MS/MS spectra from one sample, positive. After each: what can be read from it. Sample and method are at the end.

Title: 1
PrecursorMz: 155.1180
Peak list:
[70.0655,46.70] <C4H8N+>
[94.0650,100.00] <C6H8N+>
[98.0964,54.93] <C6H12N+>
[106.9920,52.54]
[112.0637,47.44]
[122.0605,56.54]
[123.0918,59.28] <C7H11N2+>
[125.0235,59.03]
[130.0639,46.34]
[155.1177,56.93] <precursor>
Result: Likely formula C8H14N2O ([M+H]+, ion C8H15N2O+). RT 8.1 min.
Structure candidates for C8H14N2O [M+H]+, most likely first: Milameline, CON=CC1=CCCN(C)C1, p=0.47; 2,9-diazaspiro[4.5]decan-3-one, O=C1CC2(CCCNC2)CN1, p=0.03; other, p=0.50

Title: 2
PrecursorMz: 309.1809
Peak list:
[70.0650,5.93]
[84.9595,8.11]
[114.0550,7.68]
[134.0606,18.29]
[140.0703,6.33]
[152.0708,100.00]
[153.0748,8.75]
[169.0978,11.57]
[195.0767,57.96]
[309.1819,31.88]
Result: Tentative formulas, best first: C16H25N2O4+, score 0.85. The first would be C16H24N2O4 as [M+H]+. If C16H25N2O4+: assigned ions: 195.0767 C9H11N2O3+, 169.0978 C8H13N2O2+, 152.0708 C8H10NO2+, 140.0703 C7H10NO2+, 134.0606 C8H8NO+, 114.0550 C5H8NO2+, 70.0650 C4H8N+. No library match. RT 8.2 min.

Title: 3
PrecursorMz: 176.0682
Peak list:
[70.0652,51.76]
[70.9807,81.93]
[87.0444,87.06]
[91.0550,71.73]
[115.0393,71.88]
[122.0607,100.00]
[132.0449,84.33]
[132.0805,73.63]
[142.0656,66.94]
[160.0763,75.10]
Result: Composition C8H11NNaO2+; not identified further. This ion alone may not settle the call. RT 8.2 min.

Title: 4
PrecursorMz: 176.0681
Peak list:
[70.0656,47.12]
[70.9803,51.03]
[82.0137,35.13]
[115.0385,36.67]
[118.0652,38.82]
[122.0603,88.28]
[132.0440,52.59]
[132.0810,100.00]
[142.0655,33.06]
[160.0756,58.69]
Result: Composition C8H11NNaO2+; not identified further. This ion alone may not settle the call. RT 8.2 min.

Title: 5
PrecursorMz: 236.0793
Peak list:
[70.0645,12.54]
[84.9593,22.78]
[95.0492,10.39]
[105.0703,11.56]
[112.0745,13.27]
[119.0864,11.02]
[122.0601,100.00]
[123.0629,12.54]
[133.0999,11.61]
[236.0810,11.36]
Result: Fragments with one fitting formula: 105.0703 C8H9+, 95.0492 C6H7O+. No formula scored well. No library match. RT 8.3 min.

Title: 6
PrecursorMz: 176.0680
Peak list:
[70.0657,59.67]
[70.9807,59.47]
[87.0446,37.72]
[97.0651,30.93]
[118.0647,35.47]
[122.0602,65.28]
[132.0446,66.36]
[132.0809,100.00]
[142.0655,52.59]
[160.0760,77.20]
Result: Composition C8H11NNaO2+; not identified further. This ion alone may not settle the call. RT 8.3 min.

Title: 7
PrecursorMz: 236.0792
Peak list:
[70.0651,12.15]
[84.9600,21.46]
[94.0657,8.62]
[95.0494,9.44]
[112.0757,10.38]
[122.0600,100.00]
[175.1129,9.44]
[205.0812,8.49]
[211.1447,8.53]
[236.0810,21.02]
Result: Fragments with one fitting formula: 112.0757 C6H10NO+, 95.0494 C6H7O+, 94.0657 C6H8N+, 70.0651 C4H8N+. No formula scored well. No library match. RT 8.3 min.

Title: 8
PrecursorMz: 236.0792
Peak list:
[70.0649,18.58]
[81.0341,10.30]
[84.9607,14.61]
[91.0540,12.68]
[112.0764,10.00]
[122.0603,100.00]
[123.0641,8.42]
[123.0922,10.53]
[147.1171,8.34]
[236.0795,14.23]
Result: Fragments with one fitting formula: 123.0922 C7H11N2+, 112.0764 C6H10NO+, 91.0540 C7H7+, 81.0341 C5H5O+, 70.0649 C4H8N+. Commonly read as 70.0649 (proline immonium), though other structures fit. No formula scored well. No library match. RT 8.3 min.

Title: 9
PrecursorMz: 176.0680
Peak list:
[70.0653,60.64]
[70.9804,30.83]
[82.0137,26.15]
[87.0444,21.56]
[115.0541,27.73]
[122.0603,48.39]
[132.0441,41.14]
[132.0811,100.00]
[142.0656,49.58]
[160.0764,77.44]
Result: Composition C8H11NNaO2+; not identified further. This ion alone may not settle the call. RT 8.3 min.

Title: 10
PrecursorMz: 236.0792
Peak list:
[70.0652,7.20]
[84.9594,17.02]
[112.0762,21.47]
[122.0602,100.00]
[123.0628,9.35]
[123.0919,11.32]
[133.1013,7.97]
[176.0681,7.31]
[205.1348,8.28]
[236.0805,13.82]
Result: Fragments with one fitting formula: 123.0919 C7H11N2+, 112.0762 C6H10NO+, 70.0652 C4H8N+. No formula scored well. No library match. RT 8.3 min.

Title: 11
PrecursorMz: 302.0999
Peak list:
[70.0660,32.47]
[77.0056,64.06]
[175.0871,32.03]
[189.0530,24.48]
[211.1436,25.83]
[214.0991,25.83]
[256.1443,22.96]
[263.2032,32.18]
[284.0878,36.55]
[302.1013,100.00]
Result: Tentative composition C14H17NNaO5+. This scan alone may not settle the call. RT 8.6 min.

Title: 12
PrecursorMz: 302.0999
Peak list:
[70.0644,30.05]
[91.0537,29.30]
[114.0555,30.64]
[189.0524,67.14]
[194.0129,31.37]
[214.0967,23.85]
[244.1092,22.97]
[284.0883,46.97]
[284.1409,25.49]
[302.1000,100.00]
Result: Tentative composition C14H17NNaO5+. This scan alone may not settle the call. RT 8.6 min.

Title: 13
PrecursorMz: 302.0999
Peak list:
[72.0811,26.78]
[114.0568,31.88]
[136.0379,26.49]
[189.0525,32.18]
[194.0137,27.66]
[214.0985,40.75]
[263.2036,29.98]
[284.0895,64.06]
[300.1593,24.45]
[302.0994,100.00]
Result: Tentative composition C14H17NNaO5+. This scan alone may not settle the call. RT 8.6 min.

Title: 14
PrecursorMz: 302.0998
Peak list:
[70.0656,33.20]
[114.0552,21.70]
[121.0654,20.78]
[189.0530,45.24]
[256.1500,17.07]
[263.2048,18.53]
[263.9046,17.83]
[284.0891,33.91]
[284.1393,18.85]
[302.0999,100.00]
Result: Tentative composition C14H17NNaO5+. RT 8.6 min.

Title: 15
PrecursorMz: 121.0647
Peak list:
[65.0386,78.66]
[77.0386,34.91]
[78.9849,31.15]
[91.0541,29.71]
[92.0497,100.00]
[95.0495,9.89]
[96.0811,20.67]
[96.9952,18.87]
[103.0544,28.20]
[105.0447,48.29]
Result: Composition C8H9O+; not identified further. Much of the strong signal is not assigned to this ion. RT 8.7 min.

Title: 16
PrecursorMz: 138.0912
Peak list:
[65.0386,24.30] <C5H5+>
[80.0496,5.41] <C5H6N+>
[91.0548,5.68] <C7H7+>
[92.0496,98.97] <C6H6N+>
[93.0534,5.64]
[105.0447,2.94]
[108.0447,6.53] <C6H6NO+>
[120.0448,100.00]
[121.0488,9.47]
[121.0656,4.01] <C8H9O+>
Result: Composition C8H12NO+; not identified further. RT 8.7 min.

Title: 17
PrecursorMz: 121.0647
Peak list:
[65.0385,76.86] <C5H5+>
[77.0387,39.84] <C6H5+>
[78.9849,29.96]
[91.0545,49.17] <C7H7+>
[92.0497,100.00]
[96.0807,12.81]
[96.9956,14.48]
[103.0543,49.95] <C8H7+>
[105.0450,65.28]
[121.0650,13.26] <precursor>
Result: Composition C8H9O+; not identified further. RT 8.7 min.

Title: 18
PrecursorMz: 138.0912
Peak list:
[65.0384,24.87] <C5H5+>
[80.0497,11.47] <C5H6N+>
[91.0541,4.51] <C7H7+>
[92.0497,97.02] <C6H6N+>
[93.0530,6.29]
[93.0701,3.41]
[108.0446,11.94] <C6H6NO+>
[120.0446,100.00]
[121.0478,8.54]
[121.0652,6.98] <C8H9O+>
Result: Composition C8H12NO+; not identified further. RT 8.8 min.

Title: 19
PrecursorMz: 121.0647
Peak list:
[65.0386,80.03] <C5H5+>
[77.0385,53.42] <C6H5+>
[78.9850,23.89]
[91.0543,50.34] <C7H7+>
[92.0496,100.00]
[93.0701,12.51] <C7H9+>
[96.0809,16.15]
[96.9954,12.94]
[103.0545,45.07] <C8H7+>
[105.0450,71.14]
Result: Composition C8H9O+; not identified further. RT 8.8 min.

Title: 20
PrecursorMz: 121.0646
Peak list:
[65.0386,99.12] <C5H5+>
[77.0386,57.57] <C6H5+>
[78.9845,37.70]
[91.0543,61.04] <C7H7+>
[92.0498,100.00]
[93.0700,20.02] <C7H9+>
[95.0492,19.06] <C6H7O+>
[103.0542,69.24] <C8H7+>
[105.0450,82.57]
[121.0650,18.24] <precursor>
Result: Composition C8H9O+; not identified further. RT 8.8 min.

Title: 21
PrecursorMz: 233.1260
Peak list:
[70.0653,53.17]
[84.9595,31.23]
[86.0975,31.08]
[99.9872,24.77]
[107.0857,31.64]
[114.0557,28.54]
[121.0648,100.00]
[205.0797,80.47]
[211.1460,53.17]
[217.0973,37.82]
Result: Composition C11H18N2NaO2+; not identified further. This ion alone may not settle the call. RT 8.8 min.

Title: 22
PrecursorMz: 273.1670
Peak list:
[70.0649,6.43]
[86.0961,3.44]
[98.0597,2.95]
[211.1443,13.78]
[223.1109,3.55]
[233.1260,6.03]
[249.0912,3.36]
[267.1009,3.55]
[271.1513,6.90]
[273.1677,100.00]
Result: Fragments with one fitting formula: 86.0961 C5H12N+, 70.0649 C4H8N+. Commonly read as 70.0649 (proline immonium), though other structures fit. No formula scored well. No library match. RT 9.0 min.

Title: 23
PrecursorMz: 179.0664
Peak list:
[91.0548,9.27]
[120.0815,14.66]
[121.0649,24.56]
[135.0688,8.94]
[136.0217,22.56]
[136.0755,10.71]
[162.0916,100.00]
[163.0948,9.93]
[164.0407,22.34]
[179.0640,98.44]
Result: Fragments with one fitting formula: 120.0815 C8H10N+. No formula scored well. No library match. RT 9.1 min.

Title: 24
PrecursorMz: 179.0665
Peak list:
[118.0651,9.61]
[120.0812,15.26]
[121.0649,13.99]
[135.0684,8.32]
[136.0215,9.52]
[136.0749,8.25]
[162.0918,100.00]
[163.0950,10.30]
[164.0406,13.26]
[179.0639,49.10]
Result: No formula scored well. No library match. RT 9.2 min.

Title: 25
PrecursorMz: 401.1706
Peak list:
[114.0548,35.11] <C5H8NO2+>
[152.0708,78.96] <C8H10NO2+>
[175.0761,16.47] <C11H11O2+>
[180.0659,100.00] <C9H10NO3+>
[190.0868,22.34] <C11H12NO2+>
[192.1031,13.31] <C11H14NO2+>
[204.1025,25.42] <C12H14NO2+>
[228.1025,38.40] <C14H14NO2+>
[242.1181,49.49] <C15H16NO2+>
[270.1133,30.59] <C16H16NO3+>
Result: Likely formula C21H24N2O6 ([M+H]+, ion C21H25N2O6+). RT 9.2 min.

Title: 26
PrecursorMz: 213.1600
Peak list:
[70.0652,87.60] <C4H8N+>
[72.0808,100.00] <C4H10N+>
[84.9598,37.99]
[86.0966,98.49] <C5H12N+>
[98.0604,24.69] <C5H8NO+>
[114.0915,31.13] <C6H12NO+>
[140.1440,31.23] <C9H18N+>
[193.0764,23.39]
[211.0869,48.41]
[211.1445,35.57]
Result: Likely formula C11H20N2O2 ([M+H]+, ion C11H21N2O2+). Class: Carboxylic acids and derivatives. RT 9.2 min.

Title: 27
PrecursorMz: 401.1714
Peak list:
[114.0555,32.30] <C5H8NO2+>
[152.0710,62.55] <C8H10NO2+>
[175.0756,18.52] <C11H11O2+>
[180.0658,100.00] <C9H10NO3+>
[190.0869,27.78] <C11H12NO2+>
[204.1022,33.86] <C12H14NO2+>
[228.1022,32.45] <C14H14NO2+>
[242.1182,60.16] <C15H16NO2+>
[244.0948,16.86] <C11H16O6+•>
[270.1124,39.53] <C16H16NO3+>
Result: Likely formula C21H24N2O6 ([M+H]+, ion C21H25N2O6+). RT 9.2 min.

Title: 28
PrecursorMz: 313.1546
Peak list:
[70.0651,9.65] <C4H8N+>
[154.0745,2.32]
[183.0686,2.89]
[200.0949,50.93] <C12H12N2O+•>
[201.1026,100.00] <C12H13N2O+>
[202.0866,28.30] <C12H12NO2+>
[202.1062,15.60]
[203.0899,4.06]
[243.1491,2.34]
[285.1602,7.13] <C17H21N2O2+>
Result: Likely formula C18H20N2O3 ([M+H]+, ion C18H21N2O3+). RT 9.3 min.

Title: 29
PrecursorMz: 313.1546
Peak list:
[70.0651,10.28] <C4H8N+>
[107.0493,7.76] <C7H7O+>
[120.0808,16.17] <C8H10N+>
[136.0758,16.81] <C8H10NO+>
[200.0948,51.22] <C12H12N2O+•>
[201.1025,100.00] <C12H13N2O+>
[202.0866,25.83] <C12H12NO2+>
[202.1057,14.09]
[238.1233,6.85] <C16H16NO+>
[285.1606,6.84] <C17H21N2O2+>
Result: Likely formula C18H20N2O3 ([M+H]+, ion C18H21N2O3+). RT 9.4 min.

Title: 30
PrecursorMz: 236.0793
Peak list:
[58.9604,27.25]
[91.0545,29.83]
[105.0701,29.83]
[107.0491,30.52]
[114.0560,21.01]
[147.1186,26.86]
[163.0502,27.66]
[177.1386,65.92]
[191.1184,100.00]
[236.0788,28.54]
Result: Composition C12H11N3NaO+; not identified further. This ion alone may not settle the call. Much of the strong signal is not assigned to this ion. RT 9.6 min.

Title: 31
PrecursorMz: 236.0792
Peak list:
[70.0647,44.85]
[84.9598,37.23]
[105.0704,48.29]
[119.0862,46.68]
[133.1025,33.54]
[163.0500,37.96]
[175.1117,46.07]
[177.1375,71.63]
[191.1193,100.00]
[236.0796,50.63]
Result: Composition C12H11N3NaO+; not identified further. This ion alone may not settle the call. RT 9.6 min.

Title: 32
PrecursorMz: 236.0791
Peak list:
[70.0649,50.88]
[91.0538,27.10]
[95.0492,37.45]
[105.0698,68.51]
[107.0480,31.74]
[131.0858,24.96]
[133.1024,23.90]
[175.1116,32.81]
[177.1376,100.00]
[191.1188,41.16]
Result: Composition C12H11N3NaO+; not identified further. This ion alone may not settle the call. Much of the strong signal is not assigned to this ion. RT 9.6 min.

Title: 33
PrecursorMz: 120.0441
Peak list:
[65.0386,89.60] <C5H5+>
[66.0422,5.33]
[72.0808,2.61]
[78.9847,3.40]
[91.0544,3.08]
[92.0497,100.00] <C6H6N+>
[93.0530,6.41]
[103.0544,4.42]
[110.0602,3.07]
[120.0446,16.00] <precursor>
Result: [M+H-H2O]+ of C7H7NO2; probably 2-Aminobenzoic acid, Nc1ccccc1C(=O)O or a near isomer. RT 9.8 min.
Structure candidates for C7H7NO2 [M+H-H2O]+, most likely first: 2-Aminobenzoic acid, Nc1ccccc1C(=O)O, p=0.47; other, p=0.53

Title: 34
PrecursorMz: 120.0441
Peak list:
[65.0385,90.04] <C5H5+>
[66.0341,1.62]
[66.0421,4.94]
[78.9845,2.65]
[91.0545,3.55]
[92.0496,100.00] <C6H6N+>
[93.0531,6.63]
[103.0543,2.17]
[110.0598,2.33]
[120.0446,14.79] <precursor>
Result: [M+H-H2O]+ of C7H7NO2; probably 2-Aminobenzoic acid, Nc1ccccc1C(=O)O or a near isomer. RT 9.8 min.
Structure candidates for C7H7NO2 [M+H-H2O]+, most likely first: 2-Aminobenzoic acid, Nc1ccccc1C(=O)O, p=0.47; other, p=0.53

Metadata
Organism: Streptomyces
Instrument: maXis
Preparation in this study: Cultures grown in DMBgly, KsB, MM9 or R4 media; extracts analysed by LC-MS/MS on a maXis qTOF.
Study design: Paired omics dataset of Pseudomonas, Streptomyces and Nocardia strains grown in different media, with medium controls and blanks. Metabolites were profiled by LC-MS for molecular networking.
Sample metadata: strain: DH12; medium: R4
Project: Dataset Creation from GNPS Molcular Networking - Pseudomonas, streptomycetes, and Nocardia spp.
Tags: paired omics, Pseudomonas, Nocardia, Streptomycetes
